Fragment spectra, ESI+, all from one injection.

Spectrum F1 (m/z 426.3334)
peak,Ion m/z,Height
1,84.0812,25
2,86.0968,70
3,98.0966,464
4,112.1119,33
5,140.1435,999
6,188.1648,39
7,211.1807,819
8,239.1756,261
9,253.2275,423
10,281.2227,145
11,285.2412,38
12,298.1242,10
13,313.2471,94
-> Candidate ion formulas, none certain: C23H44N3O4+ 0.75. If right, neutral C23H43N3O4, [M+H]+. Assuming C23H44N3O4+: main product ions: 281.2227 C16H29N2O2+, 253.2275 C15H29N2O+, 239.1756 C13H23N2O2+, 211.1807 C12H23N2O+, 140.1435 C9H18N+, 98.0966 C6H12N+, 86.0968 C5H12N+. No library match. Retention 4.8 min.

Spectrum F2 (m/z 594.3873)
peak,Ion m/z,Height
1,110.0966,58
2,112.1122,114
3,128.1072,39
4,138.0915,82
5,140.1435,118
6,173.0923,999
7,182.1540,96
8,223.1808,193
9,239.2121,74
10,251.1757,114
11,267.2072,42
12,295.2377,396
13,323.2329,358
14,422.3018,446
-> Fragments with one fitting formula: 173.0923 C7H13N2O3+, 140.1435 C9H18N+, 138.0915 C8H12NO+, 112.1122 C7H14N+, 110.0966 C7H12N+. Candidate ion formulas, none certain: C30H52N5O7+ 0.16. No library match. Retention 4.8 min.

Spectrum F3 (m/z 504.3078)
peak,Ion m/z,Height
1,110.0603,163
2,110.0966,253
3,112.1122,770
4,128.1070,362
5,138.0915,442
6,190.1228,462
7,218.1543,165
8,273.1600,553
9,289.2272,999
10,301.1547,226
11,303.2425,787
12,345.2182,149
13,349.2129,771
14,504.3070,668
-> Best ion formula, uncertain: C27H42N3O6+. Retention 4.8 min.
Annotated peaks: m/z 110.0603 C6H8NO+ | m/z 110.0966 C7H12N+ | m/z 112.1122 C7H14N+ | m/z 128.1070 C7H14NO+ | m/z 138.0915 C8H12NO+ | m/z 190.1228 C12H16NO+ | m/z 218.1543 C14H20NO+ | m/z 273.1600 C16H21N2O2+ | m/z 289.2272 C18H29N2O+ | m/z 301.1547 C17H21N2O3+ | m/z 303.2425 C19H31N2O+ | m/z 345.2182 C20H29N2O3+ (loss of C7H13NO3) | m/z 349.2129 C19H29N2O4+ (loss of C8H13NO2) | m/z 504.3070 precursor
Possible structures for C27H41N3O6 [M+H]+ (probability): CCC(C)C(NC(=O)OC(C)(C)C)C(=O)NCC1CCC(C(=O)NC(C(=O)O)c2ccccc2)CC1 (0.05) | CC(C)CC(NC(=O)OC(C)(C)C)C(=O)NCC1CCC(C(=O)NC(C(=O)O)c2ccccc2)CC1 (0.05) | other (0.90)

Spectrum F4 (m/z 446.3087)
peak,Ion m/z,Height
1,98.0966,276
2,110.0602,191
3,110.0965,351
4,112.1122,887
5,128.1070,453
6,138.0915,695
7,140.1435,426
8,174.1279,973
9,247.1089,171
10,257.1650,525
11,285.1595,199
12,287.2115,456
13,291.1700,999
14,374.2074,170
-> Fragments with one fitting formula: 174.1279 C12H16N+, 140.1435 C9H18N+, 138.0915 C8H12NO+, 112.1122 C7H14N+, 110.0965 C7H12N+, 110.0602 C6H8NO+, 98.0966 C6H12N+. No formula scored well. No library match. Retention 4.8 min.

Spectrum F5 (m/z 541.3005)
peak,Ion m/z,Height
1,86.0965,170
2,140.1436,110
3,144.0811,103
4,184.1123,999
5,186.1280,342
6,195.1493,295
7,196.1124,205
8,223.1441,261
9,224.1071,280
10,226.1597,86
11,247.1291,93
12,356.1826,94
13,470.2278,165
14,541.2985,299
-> Fragments with one fitting formula: 144.0811 C10H10N+, 140.1436 C9H18N+, 86.0965 C5H12N+. Often a marker: 86.0965 (leucine or isoleucine immonium); isomers are possible. No formula scored well. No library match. Retention 4.8 min.

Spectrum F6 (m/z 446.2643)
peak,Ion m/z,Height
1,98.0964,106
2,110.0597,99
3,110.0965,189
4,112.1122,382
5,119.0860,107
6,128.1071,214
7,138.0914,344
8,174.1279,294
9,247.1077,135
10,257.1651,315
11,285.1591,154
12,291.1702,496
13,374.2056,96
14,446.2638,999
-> C22H37N3NaO5+; most likely C22H37N3O5 as [M+Na]+. No structure assigned. This ion alone may not settle the call. Retention 4.8 min.
Annotated peaks: m/z 98.0964 C6H12N+ | m/z 110.0597 C6H8NO+ | m/z 110.0965 C7H12N+ | m/z 112.1122 C7H14N+ | m/z 119.0860 C9H11+ | m/z 128.1071 C7H14NO+ | m/z 138.0914 C8H12NO+ | m/z 174.1279 C12H16N+ | m/z 247.1077 C13H15N2O3+ (loss of C9H22NNaO2) | m/z 257.1651 C16H21N2O+ (loss of C6H16NNaO4) | m/z 291.1702 C16H23N2O3+ (loss of C6H14NNaO2) | m/z 374.2056 C18H29N3NaO4+ (loss of C4H8O) | m/z 446.2638 precursor

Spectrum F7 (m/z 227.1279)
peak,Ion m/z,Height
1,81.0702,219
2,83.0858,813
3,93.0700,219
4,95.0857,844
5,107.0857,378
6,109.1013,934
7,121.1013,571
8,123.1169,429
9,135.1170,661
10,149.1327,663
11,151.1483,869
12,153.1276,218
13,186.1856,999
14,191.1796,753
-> C12H19O4+; most likely C12H18O4 as [M+H]+. No structure assigned. Retention 4.9 min.
Annotated peaks: m/z 81.0702 C6H9+ (loss of C6H10O4) | m/z 83.0858 C6H11+ (loss of C6H8O4) | m/z 93.0700 C7H9+ (loss of C5H10O4) | m/z 95.0857 C7H11+ (loss of C5H8O4) | m/z 107.0857 C8H11+ (loss of C4H8O4) | m/z 109.1013 C8H13+ (loss of C4H6O4) | m/z 121.1013 C9H13+ (loss of C3H6O4) | m/z 123.1169 C9H15+ (loss of C3H4O4) | m/z 135.1170 C10H15+ (loss of C2H4O4) | m/z 149.1327 C11H17+ (loss of CH2O4) | m/z 153.1276 C10H17O+ (loss of C2H2O3)
Possible structures for C12H18O4 [M+H]+ (probability): 1,6-Bis(acryloyloxy)hexane, C=CC(=O)OCCCCCCOC(=O)C=C (0.10) | other (0.90)

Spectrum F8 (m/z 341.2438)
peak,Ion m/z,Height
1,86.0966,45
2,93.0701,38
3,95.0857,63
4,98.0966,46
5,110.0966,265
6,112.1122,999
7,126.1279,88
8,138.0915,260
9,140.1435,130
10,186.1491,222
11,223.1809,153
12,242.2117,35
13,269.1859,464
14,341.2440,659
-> C18H33N2O4+; most likely C18H32N2O4 as [M+H]+. No structure assigned. Retention 4.9 min.
Annotated peaks: m/z 86.0966 C5H12N+ | m/z 95.0857 C7H11+ | m/z 98.0966 C6H12N+ | m/z 110.0966 C7H12N+ | m/z 112.1122 C7H14N+ | m/z 126.1279 C8H16N+ | m/z 138.0915 C8H12NO+ | m/z 140.1435 C9H18N+ | m/z 186.1491 C10H20NO2+ (loss of C8H13NO2) | m/z 223.1809 C13H23N2O+ (loss of C5H10O3) | m/z 269.1859 C14H25N2O3+ (loss of C4H8O) | m/z 341.2440 precursor
Possible structures for C18H29NO4 [M+NH4]+ (probability): Guaiapate, COc1ccccc1OCCOCCOCCN1CCCCC1 (0.12) | other (0.88)

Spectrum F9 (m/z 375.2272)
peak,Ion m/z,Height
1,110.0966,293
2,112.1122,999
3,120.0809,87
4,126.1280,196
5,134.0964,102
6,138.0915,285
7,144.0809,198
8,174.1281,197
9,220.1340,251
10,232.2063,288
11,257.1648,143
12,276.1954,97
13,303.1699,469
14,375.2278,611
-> Best ion formula, uncertain: C21H31N2O4+. Retention 4.9 min.
Annotated peaks: m/z 110.0966 C7H12N+ | m/z 112.1122 C7H14N+ | m/z 120.0809 C8H10N+ | m/z 126.1280 C8H16N+ | m/z 134.0964 C9H12N+ | m/z 138.0915 C8H12NO+ | m/z 144.0809 C10H10N+ | m/z 174.1281 C12H16N+ | m/z 220.1340 C13H18NO2+ (loss of C8H13NO2) | m/z 232.2063 C16H26N+ (loss of C5H5NO4) | m/z 257.1648 C16H21N2O+ (loss of C5H10O3) | m/z 276.1954 C17H26NO2+ (loss of C4H5NO2) | m/z 303.1699 C17H23N2O3+ (loss of C4H8O) | m/z 375.2278 precursor

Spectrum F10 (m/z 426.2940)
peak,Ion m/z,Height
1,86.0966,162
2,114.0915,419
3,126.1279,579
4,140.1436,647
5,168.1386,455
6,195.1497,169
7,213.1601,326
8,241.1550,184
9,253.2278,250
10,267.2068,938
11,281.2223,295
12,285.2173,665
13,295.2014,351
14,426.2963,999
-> Fragments with one fitting formula: 168.1386 C10H18NO+, 140.1436 C9H18N+, 126.1279 C8H16N+, 114.0915 C6H12NO+, 86.0966 C5H12N+. Often a marker: 86.0966 (leucine or isoleucine immonium); isomers are possible. No formula scored well. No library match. Retention 4.9 min.

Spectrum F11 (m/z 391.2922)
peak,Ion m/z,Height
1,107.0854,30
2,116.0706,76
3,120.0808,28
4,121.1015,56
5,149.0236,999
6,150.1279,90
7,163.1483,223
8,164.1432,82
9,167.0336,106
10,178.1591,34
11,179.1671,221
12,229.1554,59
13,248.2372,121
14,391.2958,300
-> Fragments with one fitting formula: 164.1432 C11H18N+, 163.1483 C12H19+, 150.1279 C10H16N+, 121.1015 C9H13+, 116.0706 C5H10NO2+. No formula scored well. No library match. Retention 5.0 min.

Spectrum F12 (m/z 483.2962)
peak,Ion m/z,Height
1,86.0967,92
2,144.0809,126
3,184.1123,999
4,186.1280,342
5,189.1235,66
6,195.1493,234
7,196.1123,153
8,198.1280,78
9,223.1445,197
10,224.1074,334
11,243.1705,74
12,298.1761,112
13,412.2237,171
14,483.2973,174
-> Fragments with one fitting formula: 144.0809 C10H10N+, 86.0967 C5H12N+. Candidate ion formulas, none certain: C27H39N4O4+ 0.08. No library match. Retention 5.0 min.

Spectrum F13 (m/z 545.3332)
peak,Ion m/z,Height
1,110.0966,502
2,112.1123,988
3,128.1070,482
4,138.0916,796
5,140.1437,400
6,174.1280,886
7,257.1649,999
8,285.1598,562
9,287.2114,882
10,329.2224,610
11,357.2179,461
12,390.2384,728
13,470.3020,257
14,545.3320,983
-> C29H45N4O6+; most likely C29H44N4O6 as [M+H]+. No structure assigned. Retention 5.0 min.
Annotated peaks: m/z 110.0966 C7H12N+ | m/z 112.1123 C7H14N+ | m/z 128.1070 C7H14NO+ | m/z 138.0916 C8H12NO+ | m/z 140.1437 C9H18N+ | m/z 174.1280 C12H16N+ | m/z 257.1649 C16H21N2O+ | m/z 285.1598 C17H21N2O2+ | m/z 287.2114 C18H27N2O+ | m/z 329.2224 C20H29N2O2+ | m/z 357.2179 C21H29N2O3+ (loss of C8H16N2O3) | m/z 390.2384 C21H32N3O4+ (loss of C8H13NO2) | m/z 470.3020 C27H40N3O4+ (loss of C2H5NO2) | m/z 545.3320 precursor

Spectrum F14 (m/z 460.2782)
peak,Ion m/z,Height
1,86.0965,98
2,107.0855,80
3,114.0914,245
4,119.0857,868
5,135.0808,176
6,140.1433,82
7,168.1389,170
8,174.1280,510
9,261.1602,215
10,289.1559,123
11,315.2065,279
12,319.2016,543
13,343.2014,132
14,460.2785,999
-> Fragments with one fitting formula: 174.1280 C12H16N+, 168.1389 C10H18NO+, 140.1433 C9H18N+, 135.0808 C9H11O+, 119.0857 C9H11+, 107.0855 C8H11+, 86.0965 C5H12N+. No formula scored well. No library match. Retention 5.0 min.

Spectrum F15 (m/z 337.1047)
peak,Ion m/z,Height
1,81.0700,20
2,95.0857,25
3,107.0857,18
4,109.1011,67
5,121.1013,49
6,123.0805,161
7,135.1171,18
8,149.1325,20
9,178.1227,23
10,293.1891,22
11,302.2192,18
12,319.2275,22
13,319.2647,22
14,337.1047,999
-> C18H18NaO5+; most likely C18H18O5 as [M+Na]+. No structure assigned. Retention 5.0 min.
Annotated peaks: m/z 81.0700 C6H9+ | m/z 95.0857 C7H11+ | m/z 107.0857 C8H11+ | m/z 109.1011 C8H13+ | m/z 121.1013 C9H13+ | m/z 123.0805 C8H11O+ | m/z 135.1171 C10H15+ | m/z 337.1047 precursor

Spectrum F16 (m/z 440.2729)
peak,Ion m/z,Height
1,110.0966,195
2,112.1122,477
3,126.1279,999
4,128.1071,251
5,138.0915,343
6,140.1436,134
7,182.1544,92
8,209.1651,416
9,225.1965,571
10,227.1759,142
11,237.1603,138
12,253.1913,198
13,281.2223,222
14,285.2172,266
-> Fragments with one fitting formula: 140.1436 C9H18N+, 138.0915 C8H12NO+, 128.1071 C7H14NO+, 126.1279 C8H16N+, 112.1122 C7H14N+, 110.0966 C7H12N+. No formula scored well. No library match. Retention 5.0 min.

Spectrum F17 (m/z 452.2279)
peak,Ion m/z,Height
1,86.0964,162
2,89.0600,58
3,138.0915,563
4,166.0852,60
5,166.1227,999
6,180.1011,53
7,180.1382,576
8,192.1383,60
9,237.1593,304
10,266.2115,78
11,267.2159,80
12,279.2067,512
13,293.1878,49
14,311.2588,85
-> Fragments with one fitting formula: 138.0915 C8H12NO+, 89.0600 C4H9O2+, 86.0964 C5H12N+. Often a marker: 86.0964 (leucine or isoleucine immonium); isomers are possible. No formula scored well. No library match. Retention 5.1 min.

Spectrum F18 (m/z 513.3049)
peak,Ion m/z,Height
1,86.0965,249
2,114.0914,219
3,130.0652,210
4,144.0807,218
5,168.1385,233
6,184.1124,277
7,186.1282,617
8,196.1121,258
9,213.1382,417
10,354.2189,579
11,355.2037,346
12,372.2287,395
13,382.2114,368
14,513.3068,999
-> Fragments with one fitting formula: 168.1385 C10H18NO+, 144.0807 C10H10N+, 130.0652 C9H8N+, 114.0914 C6H12NO+, 86.0965 C5H12N+. Often a marker: 130.0652 (indole methylene), 86.0965 (leucine or isoleucine immonium); isomers are possible. No formula scored well. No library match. Retention 5.1 min.

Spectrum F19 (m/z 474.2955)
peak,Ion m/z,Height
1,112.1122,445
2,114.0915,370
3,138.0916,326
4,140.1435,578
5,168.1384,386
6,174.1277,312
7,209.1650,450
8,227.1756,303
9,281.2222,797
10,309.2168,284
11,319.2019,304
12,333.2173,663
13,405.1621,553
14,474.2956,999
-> Fragments with one fitting formula: 174.1277 C12H16N+, 140.1435 C9H18N+, 138.0916 C8H12NO+, 114.0915 C6H12NO+, 112.1122 C7H14N+. Candidate ion formulas, none certain: C26H40N3O5+ 0.09. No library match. Retention 5.1 min.

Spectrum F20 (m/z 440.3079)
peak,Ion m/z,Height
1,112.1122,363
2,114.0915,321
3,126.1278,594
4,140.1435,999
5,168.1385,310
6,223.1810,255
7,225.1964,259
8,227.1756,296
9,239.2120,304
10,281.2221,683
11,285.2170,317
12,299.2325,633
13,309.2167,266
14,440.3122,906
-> Fragments with one fitting formula: 168.1385 C10H18NO+, 140.1435 C9H18N+, 126.1278 C8H16N+, 114.0915 C6H12NO+, 112.1122 C7H14N+. No formula scored well. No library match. Retention 5.1 min.

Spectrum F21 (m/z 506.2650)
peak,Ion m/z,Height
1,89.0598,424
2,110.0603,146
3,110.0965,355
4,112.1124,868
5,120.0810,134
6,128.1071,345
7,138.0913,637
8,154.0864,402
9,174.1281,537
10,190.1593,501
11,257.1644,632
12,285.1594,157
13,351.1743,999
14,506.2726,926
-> Fragments with one fitting formula: 174.1281 C12H16N+, 154.0864 C8H12NO2+, 128.1071 C7H14NO+, 120.0810 C8H10N+, 112.1124 C7H14N+, 110.0965 C7H12N+, 110.0603 C6H8NO+, 89.0598 C4H9O2+. Often a marker: 89.0598 (polyethylene glycol unit); isomers are possible. Candidate ion formulas, none certain: C29H36N3O5+ 0.31. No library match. Retention 5.1 min.

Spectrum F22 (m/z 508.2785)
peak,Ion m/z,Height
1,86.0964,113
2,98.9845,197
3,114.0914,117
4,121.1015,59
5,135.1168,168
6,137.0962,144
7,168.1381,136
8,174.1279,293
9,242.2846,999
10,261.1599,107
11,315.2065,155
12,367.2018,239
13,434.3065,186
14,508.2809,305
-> Fragments with one fitting formula: 174.1279 C12H16N+, 137.0962 C9H13O+, 135.1168 C10H15+, 121.1015 C9H13+, 114.0914 C6H12NO+, 86.0964 C5H12N+. No formula scored well. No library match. Retention 5.1 min.

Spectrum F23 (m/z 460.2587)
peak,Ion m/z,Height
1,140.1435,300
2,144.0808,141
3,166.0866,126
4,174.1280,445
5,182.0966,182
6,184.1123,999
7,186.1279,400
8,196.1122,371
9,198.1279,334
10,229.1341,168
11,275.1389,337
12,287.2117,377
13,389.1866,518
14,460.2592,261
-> Fragments with one fitting formula: 174.1280 C12H16N+, 144.0808 C10H10N+, 140.1435 C9H18N+. Candidate ion formulas, none certain: C28H34N3O3+ 0.39. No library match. Retention 5.2 min.

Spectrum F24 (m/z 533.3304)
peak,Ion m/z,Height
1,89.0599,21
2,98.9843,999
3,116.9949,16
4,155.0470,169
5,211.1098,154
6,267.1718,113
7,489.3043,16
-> Candidate ion formulas, none certain: C25H50NaO10+ 0.33. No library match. Retention 5.2 min.

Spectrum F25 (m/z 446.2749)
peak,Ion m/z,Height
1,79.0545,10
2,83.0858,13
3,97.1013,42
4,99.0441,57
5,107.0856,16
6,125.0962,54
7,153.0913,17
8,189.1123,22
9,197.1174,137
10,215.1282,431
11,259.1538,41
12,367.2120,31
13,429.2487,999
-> Tentatively CC1(C)COC(=O)CCCCC(=O)OCC(C)(C)COC(=O)CCCCC(=O)OC1 (C22H36O8, [M+NH4]+). Retention 5.2 min.
Annotated peaks: m/z 97.1013 C7H13+ | m/z 99.0441 C5H7O2+ | m/z 125.0962 C8H13O+ | m/z 197.1174 C11H17O3+ | m/z 215.1282 C11H19O4+ | m/z 259.1538 C13H23O5+ (loss of C9H17NO3) | m/z 429.2487 C22H37O8+ (loss of NH3)
Possible structures for C22H36O8 [M+NH4]+ (probability): CC1(C)COC(=O)CCCCC(=O)OCC(C)(C)COC(=O)CCCCC(=O)OC1 (0.66) | other (0.34)

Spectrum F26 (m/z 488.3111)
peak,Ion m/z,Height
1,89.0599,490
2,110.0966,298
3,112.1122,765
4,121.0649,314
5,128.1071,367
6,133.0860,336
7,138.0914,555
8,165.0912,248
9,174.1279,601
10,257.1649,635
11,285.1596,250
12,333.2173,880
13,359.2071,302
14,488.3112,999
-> Fragments with one fitting formula: 174.1279 C12H16N+, 138.0914 C8H12NO+, 133.0860 C6H13O3+, 128.1071 C7H14NO+, 121.0649 C8H9O+, 112.1122 C7H14N+, 110.0966 C7H12N+, 89.0599 C4H9O2+. Often a marker: 133.0860 (polyethylene glycol unit), 89.0599 (polyethylene glycol unit); isomers are possible. Candidate ion formulas, none certain: C23H48NNaO6P+ 0.21. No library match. Retention 5.2 min.

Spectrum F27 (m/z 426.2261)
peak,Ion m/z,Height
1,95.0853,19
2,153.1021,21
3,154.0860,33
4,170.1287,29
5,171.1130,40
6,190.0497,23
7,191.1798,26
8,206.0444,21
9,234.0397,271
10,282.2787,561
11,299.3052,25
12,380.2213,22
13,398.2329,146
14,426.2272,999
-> Losses from the precursor: CO to 398.2329. Fragments with one fitting formula: 170.1287 C8H16N3O+. No formula scored well. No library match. Retention 5.3 min.

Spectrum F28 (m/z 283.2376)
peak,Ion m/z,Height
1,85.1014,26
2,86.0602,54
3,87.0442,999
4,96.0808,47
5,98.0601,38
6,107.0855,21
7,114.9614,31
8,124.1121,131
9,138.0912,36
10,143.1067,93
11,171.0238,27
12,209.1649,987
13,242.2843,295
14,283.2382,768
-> Fragments with one fitting formula: 124.1121 C8H14N+, 87.0442 C4H7O2+, 86.0602 C4H8NO+. Candidate ion formulas, none certain: C16H31N2O2+ 0.29. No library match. Retention 5.4 min.

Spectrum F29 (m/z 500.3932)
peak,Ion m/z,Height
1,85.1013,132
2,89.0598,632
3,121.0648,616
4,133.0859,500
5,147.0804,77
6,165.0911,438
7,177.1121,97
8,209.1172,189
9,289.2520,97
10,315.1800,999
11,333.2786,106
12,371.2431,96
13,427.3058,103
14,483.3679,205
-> Tentatively CCCCCCCCCCCCc1ccc(OCCOCCOCCOCCOCCO)cc1 or a related isomer (C28H50O6, [M+NH4]+). Class: Benzene and substituted derivatives. Retention 5.7 min.
Annotated peaks: m/z 85.1013 C6H13+ | m/z 121.0648 C8H9O+ | m/z 147.0804 C10H11O+ | m/z 165.0911 C10H13O2+ | m/z 209.1172 C12H17O3+ | m/z 315.1800 C16H27O6+ (loss of C12H27N) | m/z 371.2431 C20H35O6+ (loss of C8H19N) | m/z 427.3058 C24H43O6+ (loss of C4H11N) | m/z 483.3679 C28H51O6+ (loss of NH3)
Possible structures for C28H50O6 [M+NH4]+ (probability): CCCCCCCCCCCCc1ccc(OCCOCCOCCOCCOCCO)cc1 (0.17) | CCCCCCCCCC(C)(C)c1ccc(OCCOCCOCCOCCOCCO)cc1 (in silico) (0.05) | other (0.78)

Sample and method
Organism: Amycolatopsis
Mass spectrometer: Q-Exactive
Study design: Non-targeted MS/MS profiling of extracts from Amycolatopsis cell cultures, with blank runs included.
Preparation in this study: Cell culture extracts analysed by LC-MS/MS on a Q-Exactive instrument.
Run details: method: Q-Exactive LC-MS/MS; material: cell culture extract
Study: Amycolatopsis Extracts
Keywords: Amycolatopsis, LC-MS/MS, extracts
